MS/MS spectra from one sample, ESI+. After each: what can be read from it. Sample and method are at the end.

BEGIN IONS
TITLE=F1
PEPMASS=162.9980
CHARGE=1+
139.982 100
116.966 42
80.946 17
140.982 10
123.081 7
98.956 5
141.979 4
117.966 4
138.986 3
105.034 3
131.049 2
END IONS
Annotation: Reads as inorganic or metal-containing ion. (p = 0.80). tR 69 s.

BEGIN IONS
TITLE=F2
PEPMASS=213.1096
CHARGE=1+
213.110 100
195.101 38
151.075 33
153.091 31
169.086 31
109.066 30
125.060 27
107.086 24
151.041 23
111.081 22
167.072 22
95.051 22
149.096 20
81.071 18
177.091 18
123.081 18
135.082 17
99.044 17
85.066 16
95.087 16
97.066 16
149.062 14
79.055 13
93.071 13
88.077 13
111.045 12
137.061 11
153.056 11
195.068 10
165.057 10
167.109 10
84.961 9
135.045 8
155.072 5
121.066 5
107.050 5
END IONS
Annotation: Tentative composition C9H18NaO4+. The call may need more than this one scan. tR 71 s.

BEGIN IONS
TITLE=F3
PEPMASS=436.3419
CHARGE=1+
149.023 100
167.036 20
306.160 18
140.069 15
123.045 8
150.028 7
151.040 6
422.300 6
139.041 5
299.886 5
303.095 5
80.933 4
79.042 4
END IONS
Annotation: Tentative composition C26H46NO4+. A better scan would help confirm this. (p = 0.88). tR 71 s.
Structure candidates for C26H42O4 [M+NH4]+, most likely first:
- Dinonyl phthalate, CCCCCCCCCOC(=O)c1ccccc1C(=O)OCCCCCCCCC, p=16%
- 2-octadecoxycarbonylbenzoic acid, CCCCCCCCCCCCCCCCCCOC(=O)c1ccccc1C(=O)O, p=6%
- 2-(16-methylheptadecan-7-yloxycarbonyl)benzoic acid, CCCCCCC(CCCCCCCCC(C)C)OC(=O)c1ccccc1C(=O)O, p=4%
- Octyl decyl phthalate, CCCCCCCCCCOC(=O)c1ccccc1C(=O)OCCCCCCCC, p=4%
- 2-(11-methylheptadecoxycarbonyl)benzoic acid, CCCCCCC(C)CCCCCCCCCCOC(=O)c1ccccc1C(=O)O, p=3%
- not listed, p=67%

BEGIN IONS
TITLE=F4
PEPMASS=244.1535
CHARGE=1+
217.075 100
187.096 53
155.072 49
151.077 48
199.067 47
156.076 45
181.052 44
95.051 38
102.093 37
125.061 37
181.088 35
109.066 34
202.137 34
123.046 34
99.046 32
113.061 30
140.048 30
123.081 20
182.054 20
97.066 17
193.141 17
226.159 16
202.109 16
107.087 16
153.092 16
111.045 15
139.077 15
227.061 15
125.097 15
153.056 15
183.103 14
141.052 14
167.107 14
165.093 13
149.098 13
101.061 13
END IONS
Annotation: Tentative composition C12H22NO4+. A better scan would help confirm this. Some main peaks are unassigned, so the spectrum may be mixed. tR 72 s.

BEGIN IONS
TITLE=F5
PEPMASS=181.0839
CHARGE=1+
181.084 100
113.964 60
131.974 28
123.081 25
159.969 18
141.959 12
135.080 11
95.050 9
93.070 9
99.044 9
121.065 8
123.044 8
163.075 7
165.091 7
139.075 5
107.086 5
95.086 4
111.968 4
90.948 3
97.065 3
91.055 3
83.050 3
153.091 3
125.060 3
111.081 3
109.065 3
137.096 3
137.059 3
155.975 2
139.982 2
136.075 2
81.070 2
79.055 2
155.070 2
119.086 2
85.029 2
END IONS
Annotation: Tentative composition C8H14NaO3+. Another ion of the same compound would help confirm this. tR 73 s.

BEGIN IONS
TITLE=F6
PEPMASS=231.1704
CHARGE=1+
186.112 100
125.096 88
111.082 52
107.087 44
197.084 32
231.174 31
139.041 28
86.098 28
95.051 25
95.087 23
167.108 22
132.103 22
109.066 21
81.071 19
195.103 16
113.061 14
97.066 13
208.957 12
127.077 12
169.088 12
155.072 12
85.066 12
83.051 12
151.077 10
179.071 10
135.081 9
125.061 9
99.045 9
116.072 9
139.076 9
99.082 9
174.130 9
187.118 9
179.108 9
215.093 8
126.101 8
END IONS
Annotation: Losses from the precursor: C2H7N to 186.112. Composition C11H23N2O3+; not identified further. A better scan would help confirm this. tR 74 s.

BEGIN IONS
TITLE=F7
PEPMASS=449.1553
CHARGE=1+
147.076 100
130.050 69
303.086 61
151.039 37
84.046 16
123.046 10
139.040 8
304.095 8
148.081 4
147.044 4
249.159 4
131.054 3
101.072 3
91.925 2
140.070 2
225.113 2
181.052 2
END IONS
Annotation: Ion C21H25N2O9+, likely [M+H]+ of C21H24N2O9; structure open. (p = 0.88). tR 77 s.
Structure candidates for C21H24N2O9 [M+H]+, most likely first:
- NC(=O)CCC(NCc1c(O)cc(O)c2c1OC(c1ccc(O)c(O)c1)C(O)C2)C(=O)O (in silico), p=15%
- not listed, p=85%

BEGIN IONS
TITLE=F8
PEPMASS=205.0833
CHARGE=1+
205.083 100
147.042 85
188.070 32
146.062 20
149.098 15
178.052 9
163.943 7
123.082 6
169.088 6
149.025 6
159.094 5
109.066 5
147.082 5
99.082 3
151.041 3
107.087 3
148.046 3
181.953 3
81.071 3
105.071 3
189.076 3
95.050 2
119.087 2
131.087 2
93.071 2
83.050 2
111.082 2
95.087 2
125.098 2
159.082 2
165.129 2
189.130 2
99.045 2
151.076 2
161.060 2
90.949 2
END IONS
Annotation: Ion C10H14NaO3+, likely [M+Na]+ of C10H14O3; structure open. A better scan would help confirm this. (p = 0.76). tR 78 s.

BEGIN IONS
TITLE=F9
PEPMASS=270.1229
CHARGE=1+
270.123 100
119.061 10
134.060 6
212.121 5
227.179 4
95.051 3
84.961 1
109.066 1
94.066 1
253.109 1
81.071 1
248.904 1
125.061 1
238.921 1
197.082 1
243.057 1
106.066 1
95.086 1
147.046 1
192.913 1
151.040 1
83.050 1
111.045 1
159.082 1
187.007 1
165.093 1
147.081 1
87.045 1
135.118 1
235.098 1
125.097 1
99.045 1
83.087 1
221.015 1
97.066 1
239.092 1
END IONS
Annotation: Tentative composition C15H16N3O2+. tR 79 s.

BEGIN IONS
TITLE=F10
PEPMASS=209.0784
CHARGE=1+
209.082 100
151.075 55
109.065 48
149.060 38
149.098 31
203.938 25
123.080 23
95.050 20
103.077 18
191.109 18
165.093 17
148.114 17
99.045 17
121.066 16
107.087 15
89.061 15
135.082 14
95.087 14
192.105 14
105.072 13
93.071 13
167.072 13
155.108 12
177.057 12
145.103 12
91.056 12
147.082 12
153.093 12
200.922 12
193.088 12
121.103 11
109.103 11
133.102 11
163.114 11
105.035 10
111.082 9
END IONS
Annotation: Small ions: 109.065 C7H9O+, 95.050 C6H7O+. Formula: undetermined. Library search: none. tR 81 s.

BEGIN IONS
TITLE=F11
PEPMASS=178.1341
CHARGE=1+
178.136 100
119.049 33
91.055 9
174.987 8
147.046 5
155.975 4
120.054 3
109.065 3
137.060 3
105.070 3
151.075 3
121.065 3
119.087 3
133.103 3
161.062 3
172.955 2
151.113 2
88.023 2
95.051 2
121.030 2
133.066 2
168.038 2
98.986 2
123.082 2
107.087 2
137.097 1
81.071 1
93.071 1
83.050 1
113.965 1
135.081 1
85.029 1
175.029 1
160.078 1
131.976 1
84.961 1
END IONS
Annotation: Small ions: 121.065 C8H9O+, 109.065 C7H9O+, 105.070 C8H9+, 91.055 C7H7+. Possible markers: 91.055 (benzyl or tropylium). Formula: undetermined. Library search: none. tR 81 s.

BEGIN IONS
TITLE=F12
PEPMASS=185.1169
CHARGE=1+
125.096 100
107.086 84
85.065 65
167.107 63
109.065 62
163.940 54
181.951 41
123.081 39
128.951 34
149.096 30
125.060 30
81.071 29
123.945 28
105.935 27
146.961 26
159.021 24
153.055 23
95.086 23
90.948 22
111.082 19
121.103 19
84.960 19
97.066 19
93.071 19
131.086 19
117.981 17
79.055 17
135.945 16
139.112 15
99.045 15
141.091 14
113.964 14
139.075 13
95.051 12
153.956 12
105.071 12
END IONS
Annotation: Losses from the precursor: H2O to 167.107, 2 H2O to 149.096, CH2O2 to 139.112, 3 H2O to 131.086. Ion C10H17O3+, likely [M+H]+ of C10H16O3; structure open. (p = 0.89). tR 81 s.
Structure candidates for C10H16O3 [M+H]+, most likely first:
- 3-isopropenyl-6-oxoheptanoic acid, C=C(C)C(CCC(C)=O)CC(=O)O, p=14%
- not listed, p=86%

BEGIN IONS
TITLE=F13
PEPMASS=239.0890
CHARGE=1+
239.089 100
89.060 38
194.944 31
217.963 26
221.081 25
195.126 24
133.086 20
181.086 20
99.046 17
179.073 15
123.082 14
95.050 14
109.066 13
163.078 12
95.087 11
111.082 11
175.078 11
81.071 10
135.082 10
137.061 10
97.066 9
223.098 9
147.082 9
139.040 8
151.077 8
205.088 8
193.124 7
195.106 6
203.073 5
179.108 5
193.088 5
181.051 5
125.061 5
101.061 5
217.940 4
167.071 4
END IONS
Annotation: Tentative composition C10H16NaO5+. A better scan would help confirm this. tR 82 s.

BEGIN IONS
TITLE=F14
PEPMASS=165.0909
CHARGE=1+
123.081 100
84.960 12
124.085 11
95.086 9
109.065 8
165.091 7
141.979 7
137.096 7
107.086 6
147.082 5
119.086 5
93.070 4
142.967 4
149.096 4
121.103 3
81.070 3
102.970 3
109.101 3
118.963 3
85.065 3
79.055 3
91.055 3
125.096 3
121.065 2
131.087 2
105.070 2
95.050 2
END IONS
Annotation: Ion C10H13O2+, likely [M+H]+ of C10H12O2; structure open. (p = 0.83). tR 84 s.

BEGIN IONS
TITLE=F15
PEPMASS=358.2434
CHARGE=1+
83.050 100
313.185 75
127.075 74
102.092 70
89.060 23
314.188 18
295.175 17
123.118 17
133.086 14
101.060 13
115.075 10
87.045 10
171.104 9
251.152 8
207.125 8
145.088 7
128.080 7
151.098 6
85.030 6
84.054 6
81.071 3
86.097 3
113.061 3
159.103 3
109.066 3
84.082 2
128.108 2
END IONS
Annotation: Losses from the precursor: C2H7N to 313.185. Tentative composition C15H36NO8+. A better scan would help confirm this. (p = 0.66). tR 85 s.

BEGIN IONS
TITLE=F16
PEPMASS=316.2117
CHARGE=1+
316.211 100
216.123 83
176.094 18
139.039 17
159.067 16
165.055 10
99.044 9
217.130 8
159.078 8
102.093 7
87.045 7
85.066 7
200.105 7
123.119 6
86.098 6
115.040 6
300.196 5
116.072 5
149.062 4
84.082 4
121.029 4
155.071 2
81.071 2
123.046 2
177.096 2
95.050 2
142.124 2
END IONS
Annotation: Ion C16H30NO5+, likely [M+H]+ of C16H29NO5; structure open. A better scan would help confirm this. (p = 0.92). tR 85 s.
Structure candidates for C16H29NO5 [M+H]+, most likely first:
- COC(=O)CCC(=O)OCCN1C(C)(C)CC(O)CC1(C)C, p=44%
- C=C(CC(=O)OC)OOCCN1C(C)(C)CC(O)CC1(C)C, p=5%
- COC(=O)CCC(=O)OCCN1C(C)(C)CCC(O)C1(C)C, p=3%
- not listed, p=48%

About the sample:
Listed for the study as a whole: Homo sapiens, environmental samples
MS platform: Orbitrap (Q-Exactive)
Study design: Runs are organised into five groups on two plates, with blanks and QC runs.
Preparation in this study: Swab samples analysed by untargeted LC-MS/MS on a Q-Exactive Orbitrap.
Material: swab
